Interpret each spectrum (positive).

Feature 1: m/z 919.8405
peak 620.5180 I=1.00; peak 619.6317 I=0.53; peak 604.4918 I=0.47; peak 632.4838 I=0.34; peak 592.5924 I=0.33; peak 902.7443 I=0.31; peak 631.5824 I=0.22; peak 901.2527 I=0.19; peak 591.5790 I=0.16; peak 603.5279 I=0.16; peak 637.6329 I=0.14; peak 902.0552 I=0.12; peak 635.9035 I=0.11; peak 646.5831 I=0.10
Tentative composition C57H111N2O6+. This ion alone may not settle the call. Elutes at 1716 s.

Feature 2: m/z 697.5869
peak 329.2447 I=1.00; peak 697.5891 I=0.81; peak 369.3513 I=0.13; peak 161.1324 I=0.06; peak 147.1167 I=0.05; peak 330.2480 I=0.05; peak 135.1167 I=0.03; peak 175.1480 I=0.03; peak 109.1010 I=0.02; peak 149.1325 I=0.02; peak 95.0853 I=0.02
Likely formula C47H78O2 ([M+Na]+, ion C47H78NaO2+). Likely class: Steroids and steroid derivatives. Elutes at 1705 s.
Peaks:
  697.5891 C47H78NaO2+ (precursor)
  369.3513 C27H45+
  329.2447 C20H34NaO2+
  161.1324 C12H17+
  147.1167 C11H15+

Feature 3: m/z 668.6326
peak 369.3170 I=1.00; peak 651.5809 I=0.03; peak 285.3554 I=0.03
Ion formula C45H82NO2+; adduct and structure open. A better scan would help confirm this. Elutes at 1734 s.

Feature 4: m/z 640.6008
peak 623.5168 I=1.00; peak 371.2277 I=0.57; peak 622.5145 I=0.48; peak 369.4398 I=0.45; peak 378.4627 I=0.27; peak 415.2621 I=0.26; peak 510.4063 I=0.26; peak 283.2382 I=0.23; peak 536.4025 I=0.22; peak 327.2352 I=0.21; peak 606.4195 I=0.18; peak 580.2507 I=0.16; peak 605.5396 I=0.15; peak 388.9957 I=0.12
Tentative composition C43H78NO2+. A better scan would help confirm this. Some main peaks are unassigned, so the spectrum may be mixed. Elutes at 1696 s.

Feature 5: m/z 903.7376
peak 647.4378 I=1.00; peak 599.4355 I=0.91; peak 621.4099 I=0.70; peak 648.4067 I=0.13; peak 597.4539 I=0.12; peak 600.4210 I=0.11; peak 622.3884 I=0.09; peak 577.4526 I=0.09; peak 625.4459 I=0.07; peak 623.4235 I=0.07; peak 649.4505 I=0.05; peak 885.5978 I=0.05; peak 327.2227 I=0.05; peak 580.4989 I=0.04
Ion formula C57H100NaO6+; adduct and structure open. A better scan would help confirm this. Elutes at 1650 s.

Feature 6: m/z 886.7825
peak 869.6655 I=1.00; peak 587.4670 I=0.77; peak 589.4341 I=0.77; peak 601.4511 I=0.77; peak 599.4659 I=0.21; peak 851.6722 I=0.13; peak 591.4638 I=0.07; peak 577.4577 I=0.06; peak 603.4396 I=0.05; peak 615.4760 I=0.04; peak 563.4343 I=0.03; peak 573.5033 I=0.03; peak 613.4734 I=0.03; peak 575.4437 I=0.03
Tentative composition C56H104NO6+. Some main peaks are unassigned, so the spectrum may be mixed. Elutes at 1645 s.

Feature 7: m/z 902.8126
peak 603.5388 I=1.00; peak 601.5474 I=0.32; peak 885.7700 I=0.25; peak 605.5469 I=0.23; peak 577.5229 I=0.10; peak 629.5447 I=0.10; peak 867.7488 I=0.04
Tentative composition C57H108NO6+. A better scan would help confirm this. Elutes at 1691 s.

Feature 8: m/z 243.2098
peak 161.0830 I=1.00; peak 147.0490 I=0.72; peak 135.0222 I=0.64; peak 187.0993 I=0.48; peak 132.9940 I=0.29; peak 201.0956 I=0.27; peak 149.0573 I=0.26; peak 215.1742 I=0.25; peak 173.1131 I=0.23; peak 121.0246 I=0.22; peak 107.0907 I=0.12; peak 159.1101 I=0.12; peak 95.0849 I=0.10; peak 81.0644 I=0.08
Ion formula C18H27+; adduct and structure open. A better scan would help confirm this. Some main peaks are unassigned, so the spectrum may be mixed. Elutes at 1701 s.

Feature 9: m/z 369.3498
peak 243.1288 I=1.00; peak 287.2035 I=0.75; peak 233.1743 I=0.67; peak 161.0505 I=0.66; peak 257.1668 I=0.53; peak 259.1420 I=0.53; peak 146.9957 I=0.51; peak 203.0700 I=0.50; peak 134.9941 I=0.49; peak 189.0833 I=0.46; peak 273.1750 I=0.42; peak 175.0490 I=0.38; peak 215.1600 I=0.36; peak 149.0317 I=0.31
Ion formula C27H45+; adduct and structure open. A better scan would help confirm this. Some main peaks are unassigned, so the spectrum may be mixed. Elutes at 1690 s.

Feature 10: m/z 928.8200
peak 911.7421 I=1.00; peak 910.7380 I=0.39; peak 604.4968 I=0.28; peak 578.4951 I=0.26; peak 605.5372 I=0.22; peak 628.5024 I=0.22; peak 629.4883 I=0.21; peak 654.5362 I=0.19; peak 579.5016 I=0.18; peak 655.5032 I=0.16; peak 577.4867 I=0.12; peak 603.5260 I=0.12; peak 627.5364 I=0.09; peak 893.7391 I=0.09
Ion formula C59H108NO6+; adduct and structure open. What was isolated is the M+2 isotope of that ion. Elutes at 1671 s.

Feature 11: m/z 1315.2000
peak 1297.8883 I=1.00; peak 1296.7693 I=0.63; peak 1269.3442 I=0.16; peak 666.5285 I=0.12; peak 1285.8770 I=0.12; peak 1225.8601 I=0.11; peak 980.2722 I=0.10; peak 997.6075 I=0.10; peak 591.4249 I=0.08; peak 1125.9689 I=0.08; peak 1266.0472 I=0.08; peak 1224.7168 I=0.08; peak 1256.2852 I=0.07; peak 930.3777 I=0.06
Ion formula C90H156NO4+; adduct and structure open. This ion alone may not settle the call. Some main peaks are unassigned, so the spectrum may be mixed. Elutes at 1700 s.

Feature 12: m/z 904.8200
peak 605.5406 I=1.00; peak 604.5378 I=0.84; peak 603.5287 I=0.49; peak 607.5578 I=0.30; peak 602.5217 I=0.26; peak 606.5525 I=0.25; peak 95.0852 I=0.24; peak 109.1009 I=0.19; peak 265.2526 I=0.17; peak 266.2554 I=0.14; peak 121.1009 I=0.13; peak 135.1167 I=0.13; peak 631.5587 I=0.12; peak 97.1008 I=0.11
Tentative composition C57H108NO6+. What was isolated is the M+2 isotope of that ion. Elutes at 1691 s.

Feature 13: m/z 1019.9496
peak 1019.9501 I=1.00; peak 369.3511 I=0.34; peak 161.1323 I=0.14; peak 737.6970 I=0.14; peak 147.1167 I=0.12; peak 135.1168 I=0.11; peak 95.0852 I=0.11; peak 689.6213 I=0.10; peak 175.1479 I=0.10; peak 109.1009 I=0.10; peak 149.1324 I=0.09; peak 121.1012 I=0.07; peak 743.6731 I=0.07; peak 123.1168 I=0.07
Tentative composition C72H123O2+. A better scan would help confirm this. Elutes at 1737 s.
Peaks:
  1019.9501 C72H123O2+ (precursor)
  737.6970 C54H89+
  689.6213 C48H81O2+
  369.3511 C27H45+
  175.1479 C13H19+
  161.1323 C12H17+
  149.1324 C11H17+
  147.1167 C11H15+
  135.1168 C10H15+
  123.1168 C9H15+
  121.1012 C9H13+
  109.1009 C8H13+
  95.0852 C7H11+
Possible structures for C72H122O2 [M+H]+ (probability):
  CC(C)CCCC(C)C1CCC2C3CC=C4CC(CCCCCCCCC=CCCCCCCCC(=O)OC5CCC6(C)C(=CCC7C6CCC6(C)C(C(C)CCCC(C)C)CCC76)C5)CCC4(C)C3CCC12C, p=0.25
  other, p=0.75

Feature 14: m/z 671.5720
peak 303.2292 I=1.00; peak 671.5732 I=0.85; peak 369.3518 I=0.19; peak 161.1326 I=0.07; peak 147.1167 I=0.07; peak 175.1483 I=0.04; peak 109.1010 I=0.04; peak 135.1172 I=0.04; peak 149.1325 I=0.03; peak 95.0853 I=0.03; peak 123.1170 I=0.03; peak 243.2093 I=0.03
A weak lead: CE 18:2, C45H76O2, [M+Na]+. Elutes at 1732 s.
Peaks:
  671.5732 C45H76NaO2+ (precursor)
  369.3518 C27H45+
  303.2292 C18H32NaO2+
  161.1326 C12H17+
  147.1167 C11H15+

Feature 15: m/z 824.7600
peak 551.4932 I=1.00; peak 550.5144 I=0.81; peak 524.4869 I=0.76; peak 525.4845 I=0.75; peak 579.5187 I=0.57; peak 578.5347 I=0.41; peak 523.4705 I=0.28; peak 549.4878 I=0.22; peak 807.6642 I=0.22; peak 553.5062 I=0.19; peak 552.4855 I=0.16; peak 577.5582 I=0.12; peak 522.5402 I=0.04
Tentative composition C51H100NO6+. What was isolated is the M+2 isotope of that ion. Elutes at 1656 s.

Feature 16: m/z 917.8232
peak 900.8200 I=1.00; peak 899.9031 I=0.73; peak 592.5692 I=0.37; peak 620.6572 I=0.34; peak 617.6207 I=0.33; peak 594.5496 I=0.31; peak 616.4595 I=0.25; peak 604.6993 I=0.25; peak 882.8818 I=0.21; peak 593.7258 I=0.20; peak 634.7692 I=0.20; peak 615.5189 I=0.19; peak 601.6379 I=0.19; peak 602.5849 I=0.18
Tentative composition C57H109N2O6+. A better scan would help confirm this. Elutes at 1686 s.

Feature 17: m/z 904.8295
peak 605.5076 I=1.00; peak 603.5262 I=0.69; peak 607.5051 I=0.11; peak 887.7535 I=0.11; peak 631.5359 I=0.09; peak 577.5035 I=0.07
Ion formula C57H110NO6+; adduct and structure open. A better scan would help confirm this. Some main peaks are unassigned, so the spectrum may be mixed. Elutes at 1720 s.

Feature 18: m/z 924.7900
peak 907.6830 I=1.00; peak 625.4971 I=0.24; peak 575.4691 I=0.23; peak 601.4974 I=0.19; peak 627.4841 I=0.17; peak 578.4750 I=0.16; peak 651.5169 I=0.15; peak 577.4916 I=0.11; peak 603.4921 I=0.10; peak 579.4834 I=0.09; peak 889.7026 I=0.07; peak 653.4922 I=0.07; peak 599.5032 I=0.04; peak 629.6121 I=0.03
Tentative composition C59H104NO6+. What was isolated is the M+2 isotope of that ion. Elutes at 1643 s.

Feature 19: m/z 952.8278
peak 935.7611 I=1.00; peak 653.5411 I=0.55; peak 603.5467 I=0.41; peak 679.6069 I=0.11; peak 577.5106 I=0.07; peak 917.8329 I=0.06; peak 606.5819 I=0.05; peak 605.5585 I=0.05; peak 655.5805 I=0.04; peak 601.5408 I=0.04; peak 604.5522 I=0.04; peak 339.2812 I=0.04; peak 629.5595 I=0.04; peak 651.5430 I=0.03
Tentative composition C61H110NO6+. A better scan would help confirm this. Elutes at 1670 s.

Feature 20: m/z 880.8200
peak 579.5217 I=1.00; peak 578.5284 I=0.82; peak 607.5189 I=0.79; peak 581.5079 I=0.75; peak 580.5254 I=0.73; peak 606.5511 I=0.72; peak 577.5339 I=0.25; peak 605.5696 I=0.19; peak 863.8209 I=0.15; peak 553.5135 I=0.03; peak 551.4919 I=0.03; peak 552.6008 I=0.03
Ion formula C55H108NO6+; adduct and structure open. What was isolated is the M+2 isotope of that ion. Elutes at 1712 s.

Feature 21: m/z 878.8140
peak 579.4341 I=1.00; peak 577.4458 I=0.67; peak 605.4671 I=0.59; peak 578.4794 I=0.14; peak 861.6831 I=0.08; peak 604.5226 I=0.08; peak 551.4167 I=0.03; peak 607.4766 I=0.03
Tentative composition C55H108NO6+. A better scan would help confirm this. Some main peaks are unassigned, so the spectrum may be mixed. Elutes at 1729 s.

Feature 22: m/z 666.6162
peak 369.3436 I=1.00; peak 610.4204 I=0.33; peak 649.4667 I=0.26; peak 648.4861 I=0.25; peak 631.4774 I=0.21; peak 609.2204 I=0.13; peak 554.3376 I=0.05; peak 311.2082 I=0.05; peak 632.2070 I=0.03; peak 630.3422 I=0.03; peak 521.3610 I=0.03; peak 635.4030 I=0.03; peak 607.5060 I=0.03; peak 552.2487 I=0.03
Tentative composition C45H80NO2+. Some main peaks are unassigned, so the spectrum may be mixed. Elutes at 1725 s.

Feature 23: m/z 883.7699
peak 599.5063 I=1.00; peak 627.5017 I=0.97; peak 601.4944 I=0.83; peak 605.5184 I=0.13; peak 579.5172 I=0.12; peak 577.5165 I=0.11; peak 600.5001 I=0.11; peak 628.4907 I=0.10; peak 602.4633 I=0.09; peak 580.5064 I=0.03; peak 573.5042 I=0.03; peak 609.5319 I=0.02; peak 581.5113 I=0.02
Tentative composition C55H104NaO6+. A better scan would help confirm this. Elutes at 1714 s.

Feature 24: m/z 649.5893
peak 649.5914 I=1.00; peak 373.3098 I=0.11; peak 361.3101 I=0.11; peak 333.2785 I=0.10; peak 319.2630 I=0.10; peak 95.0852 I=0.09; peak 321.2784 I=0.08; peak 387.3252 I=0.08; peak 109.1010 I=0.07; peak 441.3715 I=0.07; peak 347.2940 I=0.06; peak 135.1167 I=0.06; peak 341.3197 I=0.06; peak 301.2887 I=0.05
Tentative composition C45H77O2+. Elutes at 1706 s.
Peaks:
  649.5914 C45H77O2+ (precursor)
  441.3715 C30H49O2+
  387.3252 C26H43O2+
  373.3098 C25H41O2+
  361.3101 C24H41O2+
  347.2940 C23H39O2+
  341.3197 C25H41+
  333.2785 C22H37O2+
  321.2784 C21H37O2+
  319.2630 C21H35O2+
  301.2887 C22H37+
  135.1167 C10H15+
  109.1010 C8H13+
  95.0852 C7H11+

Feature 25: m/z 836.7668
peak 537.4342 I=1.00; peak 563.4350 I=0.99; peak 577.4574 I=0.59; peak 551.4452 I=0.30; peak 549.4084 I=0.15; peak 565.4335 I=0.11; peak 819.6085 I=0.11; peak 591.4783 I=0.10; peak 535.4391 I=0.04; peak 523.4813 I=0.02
Ion formula C52H102NO6+; adduct and structure open. A better scan would help confirm this. Some main peaks are unassigned, so the spectrum may be mixed. Elutes at 1675 s.

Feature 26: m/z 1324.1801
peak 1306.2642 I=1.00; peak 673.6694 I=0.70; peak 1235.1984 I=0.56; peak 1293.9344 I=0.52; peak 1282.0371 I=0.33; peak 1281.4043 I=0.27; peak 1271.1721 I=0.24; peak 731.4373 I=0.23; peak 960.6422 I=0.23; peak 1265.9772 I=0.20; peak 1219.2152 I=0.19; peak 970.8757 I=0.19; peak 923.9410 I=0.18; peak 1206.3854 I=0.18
Tentative composition C90H156NaO4+. This ion alone may not settle the call. Elutes at 1739 s.

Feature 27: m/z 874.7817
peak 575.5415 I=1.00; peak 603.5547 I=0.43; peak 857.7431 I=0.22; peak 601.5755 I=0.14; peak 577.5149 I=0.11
Tentative composition C55H104NO6+. A better scan would help confirm this. Elutes at 1654 s.

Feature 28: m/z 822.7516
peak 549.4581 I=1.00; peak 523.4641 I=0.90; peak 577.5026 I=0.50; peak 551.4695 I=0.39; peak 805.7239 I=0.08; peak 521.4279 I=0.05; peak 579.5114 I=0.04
Tentative composition C51H100NO6+. Elutes at 1664 s.

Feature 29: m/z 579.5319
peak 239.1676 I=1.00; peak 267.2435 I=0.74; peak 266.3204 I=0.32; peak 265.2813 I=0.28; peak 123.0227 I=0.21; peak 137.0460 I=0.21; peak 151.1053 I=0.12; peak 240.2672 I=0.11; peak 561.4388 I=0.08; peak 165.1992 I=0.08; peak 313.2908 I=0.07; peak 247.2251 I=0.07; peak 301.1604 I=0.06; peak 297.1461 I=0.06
Ion formula C37H71O4+; adduct and structure open. A better scan would help confirm this. Elutes at 1718 s.

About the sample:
Species: Homo sapiens
Acquired on: LTQ Velos ETD
Preparation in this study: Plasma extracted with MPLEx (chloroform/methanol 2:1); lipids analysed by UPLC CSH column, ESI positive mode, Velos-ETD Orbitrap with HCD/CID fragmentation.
Sample: material: blood plasma; clinical group: undiagnosed disease network participant (proband or relative); method: LC-MS/MS lipidomics, positive mode
Title: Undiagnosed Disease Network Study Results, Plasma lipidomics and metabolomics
